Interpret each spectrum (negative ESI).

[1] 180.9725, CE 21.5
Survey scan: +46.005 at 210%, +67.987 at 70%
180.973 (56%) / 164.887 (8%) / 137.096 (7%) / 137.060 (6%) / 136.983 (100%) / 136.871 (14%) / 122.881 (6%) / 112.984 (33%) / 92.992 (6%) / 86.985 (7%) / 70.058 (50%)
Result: Reads as inorganic or metal-containing ion. Confidence 0.80. tR 5.4 min.

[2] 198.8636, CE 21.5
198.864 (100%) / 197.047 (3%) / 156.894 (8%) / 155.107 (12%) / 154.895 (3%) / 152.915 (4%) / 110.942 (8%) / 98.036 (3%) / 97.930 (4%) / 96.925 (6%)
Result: Reads as inorganic or metal-containing ion. Confidence 0.80. tR 5.4 min.

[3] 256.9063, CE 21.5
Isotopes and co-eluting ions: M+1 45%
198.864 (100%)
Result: Reads as inorganic or metal-containing ion. This scan alone may not settle the call. Confidence 0.78. tR 5.4 min.

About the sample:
Organism or sample type: Solanum lycopersicum
Acquired on: Thermo Q Exactive Plus Orbitrap
Sample: treatment: hypoxia (48 h waterlogging); strain: Moneymaker; extract: isopropanol/chloroform/methanol lipid extraction; method: C30 reversed phase, negative mode; material: roots; chromatography: Reversed phase; Thermo Accucore C30 (150 x 2.1mm,2.6um)
Project: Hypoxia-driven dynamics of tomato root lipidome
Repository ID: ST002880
